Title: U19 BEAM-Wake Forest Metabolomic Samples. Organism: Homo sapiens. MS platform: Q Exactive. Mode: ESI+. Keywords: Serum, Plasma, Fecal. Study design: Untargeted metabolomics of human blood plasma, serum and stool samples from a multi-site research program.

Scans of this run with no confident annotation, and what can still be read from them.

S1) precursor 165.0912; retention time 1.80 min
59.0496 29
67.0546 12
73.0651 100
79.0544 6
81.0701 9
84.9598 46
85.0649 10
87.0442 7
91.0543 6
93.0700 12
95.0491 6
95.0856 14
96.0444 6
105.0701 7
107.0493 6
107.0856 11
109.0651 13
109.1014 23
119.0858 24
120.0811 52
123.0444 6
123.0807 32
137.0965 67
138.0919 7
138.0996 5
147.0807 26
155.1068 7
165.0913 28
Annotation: Losses from the precursor: H2O to 147.0807, CO to 137.0965, C2H2O to 123.0807, CH2O2 to 119.0858. By mass alone: 137.0965 C9H13O+, 123.0807 C8H11O+, 123.0444 C7H7O2+, 120.0811 C8H10N+, 119.0858 C9H11+, 109.1014 C8H13+, 109.0651 C7H9O+, 107.0856 C8H11+, 107.0493 C7H7O+, 105.0701 C8H9+, 96.0444 C5H6NO+, 95.0856 C7H11+, 95.0491 C6H7O+, 93.0700 C7H9+, 91.0543 C7H7+, 87.0442 C4H7O2+, 85.0649 C5H9O+, 81.0701 C6H9+, 79.0544 C6H7+, 73.0651 C4H9O+, 67.0546 C5H7+, 59.0496 C3H7O+. Possible markers: 120.0811 (phenylalanine immonium).

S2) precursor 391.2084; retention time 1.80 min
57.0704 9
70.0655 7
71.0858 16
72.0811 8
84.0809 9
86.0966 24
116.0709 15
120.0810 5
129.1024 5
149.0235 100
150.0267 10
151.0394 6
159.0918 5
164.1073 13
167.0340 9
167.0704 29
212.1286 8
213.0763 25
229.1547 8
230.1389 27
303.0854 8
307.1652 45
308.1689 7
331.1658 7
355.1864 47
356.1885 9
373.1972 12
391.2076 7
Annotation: Losses from the precursor: H2O to 373.1972. By mass alone: 164.1073 C10H14NO+, 159.0918 C10H11N2+, 129.1024 C6H13N2O+, 120.0810 C8H10N+, 116.0709 C5H10NO2+, 86.0966 C5H12N+, 84.0809 C5H10N+, 72.0811 C4H10N+, 71.0858 C5H11+, 70.0655 C4H8N+, 57.0704 C4H9+. Possible markers: 86.0966 (leucine or isoleucine immonium).

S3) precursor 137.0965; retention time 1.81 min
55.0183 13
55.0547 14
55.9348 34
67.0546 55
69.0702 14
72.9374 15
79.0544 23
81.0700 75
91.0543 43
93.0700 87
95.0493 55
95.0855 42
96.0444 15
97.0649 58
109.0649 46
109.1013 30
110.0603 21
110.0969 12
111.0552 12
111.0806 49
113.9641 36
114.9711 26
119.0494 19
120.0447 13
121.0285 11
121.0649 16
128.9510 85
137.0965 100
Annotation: Losses from the precursor: C2H4 to 109.0649, C2H2O to 95.0855, C3H6 to 95.0493, C2H6O to 91.0543. By mass alone: 121.0649 C8H9O+, 111.0806 C7H11O+, 109.1013 C8H13+, 109.0649 C7H9O+, 97.0649 C6H9O+, 95.0855 C7H11+, 95.0493 C6H7O+, 93.0700 C7H9+, 91.0543 C7H7+, 81.0700 C6H9+, 79.0544 C6H7+, 69.0702 C5H9+, 67.0546 C5H7+, 55.0547 C4H7+, 55.0183 C3H3O+. Possible markers: 91.0543 (benzyl or tropylium).

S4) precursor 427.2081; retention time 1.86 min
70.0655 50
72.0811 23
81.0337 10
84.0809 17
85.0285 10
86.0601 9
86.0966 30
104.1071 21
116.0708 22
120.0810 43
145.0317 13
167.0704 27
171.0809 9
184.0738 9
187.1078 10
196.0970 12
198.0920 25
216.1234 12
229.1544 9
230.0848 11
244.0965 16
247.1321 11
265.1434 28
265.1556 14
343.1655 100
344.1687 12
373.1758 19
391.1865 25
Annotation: Losses from the precursor: 2 H2O to 391.1865, 3 H2O to 373.1758, C6H10O5 to 265.1556. By mass alone: 120.0810 C8H10N+, 116.0708 C5H10NO2+, 104.1071 C5H14NO+, 86.0966 C5H12N+, 86.0601 C4H8NO+, 85.0285 C4H5O2+, 84.0809 C5H10N+, 81.0337 C5H5O+, 72.0811 C4H10N+, 70.0655 C4H8N+. Possible markers: 120.0810 (phenylalanine immonium), 104.1071 (choline), 84.0809 (lysine or pipecolate immonium). Ranked ion formulas (unconfirmed): C20H31N2O8+ (85% of fragment height).

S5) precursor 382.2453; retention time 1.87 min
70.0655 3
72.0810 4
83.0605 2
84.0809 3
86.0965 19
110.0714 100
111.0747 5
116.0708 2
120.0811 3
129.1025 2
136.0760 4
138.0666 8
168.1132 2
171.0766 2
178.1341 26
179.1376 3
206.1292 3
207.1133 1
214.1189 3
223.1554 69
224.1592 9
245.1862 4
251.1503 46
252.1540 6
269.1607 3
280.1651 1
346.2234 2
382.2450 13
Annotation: [M+H]+ of C18H31N5O4; a weak lead is CCC(C)C(NC(=O)C(NC(=O)C(N)Cc1cnc[nH]1)C(C)CC)C(=O)O or something close to it. Class: Polypeptides. (p = 0.52).
Peak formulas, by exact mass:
- 86.0965: C5H12N+
- 110.0714: C5H8N3+
- 138.0666: C6H8N3O+
- 178.1341: C10H16N3+
- 223.1554: C11H19N4O+
- 245.1862: C12H25N2O3+
- 251.1503: C12H19N4O2+
- 382.2450: C18H32N5O4+ (precursor)
Candidates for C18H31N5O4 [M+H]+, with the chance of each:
- CC(C)CC(NC(=O)C(CC(C)C)NC(=O)C(N)Cc1cnc[nH]1)C(=O)O, p=16%
- CCC(C)C(NC(=O)C(CC(C)C)NC(=O)C(N)Cc1cnc[nH]1)C(=O)O, p=8%
- CCC(C)C(NC(=O)C(NC(=O)C(N)Cc1cnc[nH]1)C(C)CC)C(=O)O, p=8%
- CCC(C)C(NC(=O)C(N)Cc1cnc[nH]1)C(=O)NC(CC(C)C)C(=O)O, p=6%
- none of these, p=62%

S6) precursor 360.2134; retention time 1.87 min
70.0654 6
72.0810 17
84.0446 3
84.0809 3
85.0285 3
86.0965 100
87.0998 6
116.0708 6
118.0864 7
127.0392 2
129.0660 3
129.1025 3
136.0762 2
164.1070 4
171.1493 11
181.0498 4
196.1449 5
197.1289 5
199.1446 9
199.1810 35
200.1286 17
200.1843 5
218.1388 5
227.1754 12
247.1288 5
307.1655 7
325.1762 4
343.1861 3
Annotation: [M+H]+ of C16H29N3O6; a weak lead is Leu-Leu-Asp, CC(C)CC(N)C(=O)NC(CC(C)C)C(=O)NC(CC(=O)O)C(=O)O or something close to it. (p = 0.51).
Peak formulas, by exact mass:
- 70.0654: C4H8N+
- 72.0810: C4H10N+
- 86.0965: C5H12N+
- 116.0708: C5H10NO2+
- 118.0864: C5H12NO2+
- 171.1493: C9H19N2O+
- 181.0498: C9H9O4+
- 196.1449: C10H18N3O+
- 197.1289: C10H17N2O2+
- 199.1446: C10H19N2O2+
- 199.1810: C11H23N2O+
- 200.1286: C10H18NO3+
- 218.1388: C10H20NO4+
- 227.1754: C12H23N2O2+
- 247.1288: C10H19N2O5+
- 307.1655: C16H23N2O4+ loss of 2 H2O + NH3
- 325.1762: C16H25N2O5+ loss of H2O + NH3
Candidates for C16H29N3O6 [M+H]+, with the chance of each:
- Leu-Leu-Asp, CC(C)CC(N)C(=O)NC(CC(C)C)C(=O)NC(CC(=O)O)C(=O)O, p=30%
- Leu-Ile-Asp, CCC(C)C(NC(=O)C(N)CC(C)C)C(=O)NC(CC(=O)O)C(=O)O, p=7%
- Ile-Leu-Asp, CCC(C)C(N)C(=O)NC(CC(C)C)C(=O)NC(CC(=O)O)C(=O)O, p=5%
- Ile-Ile-Asp, CCC(C)C(N)C(=O)NC(C(=O)NC(CC(=O)O)C(=O)O)C(C)CC, p=5%
- none of these, p=53%

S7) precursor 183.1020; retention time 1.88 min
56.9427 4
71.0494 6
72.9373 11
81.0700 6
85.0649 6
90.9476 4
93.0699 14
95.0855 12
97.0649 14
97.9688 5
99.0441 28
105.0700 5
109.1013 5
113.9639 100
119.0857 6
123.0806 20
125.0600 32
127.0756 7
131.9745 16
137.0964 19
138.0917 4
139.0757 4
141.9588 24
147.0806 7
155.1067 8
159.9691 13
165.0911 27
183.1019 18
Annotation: C10H15O3+; most likely C10H14O3 as [M+H]+. No structure assigned. (p = 0.84).
Peak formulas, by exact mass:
- 71.0494: C4H7O+
- 81.0700: C6H9+
- 85.0649: C5H9O+ loss of C5H6O2
- 93.0699: C7H9+ loss of C3H6O3
- 95.0855: C7H11+ loss of C3H4O3
- 97.0649: C6H9O+ loss of C4H6O2
- 99.0441: C5H7O2+ loss of C5H8O
- 105.0700: C8H9+ loss of C2H6O3
- 109.1013: C8H13+ loss of C2H2O3
- 119.0857: C9H11+ loss of CH2O2 + H2O
- 123.0806: C8H11O+ loss of C2H4O2
- 125.0600: C7H9O2+ loss of C3H6O
- 127.0756: C7H11O2+ loss of C3H4O
- 137.0964: C9H13O+ loss of CH2O2
- 139.0757: C8H11O2+ loss of C2H4O
- 147.0806: C10H11O+ loss of 2 H2O
- 155.1067: C9H15O2+ loss of CO
- 165.0911: C10H13O2+ loss of H2O
- 183.1019: C10H15O3+ (precursor)

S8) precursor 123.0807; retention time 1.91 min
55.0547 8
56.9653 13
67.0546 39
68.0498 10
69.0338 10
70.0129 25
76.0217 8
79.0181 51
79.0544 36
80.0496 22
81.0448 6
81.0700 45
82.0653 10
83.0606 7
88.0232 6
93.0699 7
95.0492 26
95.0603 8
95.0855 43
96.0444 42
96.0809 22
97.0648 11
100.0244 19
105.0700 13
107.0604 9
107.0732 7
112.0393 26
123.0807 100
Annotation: C8H11O+; most likely C8H10O as [M+H]+. No structure assigned. (p = 0.82).
Peak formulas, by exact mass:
- 55.0547: C4H7+ loss of C4H4O
- 67.0546: C5H7+ loss of C3H4O
- 69.0338: C4H5O+ loss of C4H6
- 79.0181: C5H3O+ loss of C3H8
- 79.0544: C6H7+ loss of C2H4O
- 81.0700: C6H9+ loss of C2H2O
- 93.0699: C7H9+ loss of CH2O
- 95.0492: C6H7O+ loss of C2H4
- 95.0855: C7H11+ loss of CO
- 97.0648: C6H9O+ loss of C2H2
- 105.0700: C8H9+ loss of H2O
- 123.0807: C8H11O+ (precursor)
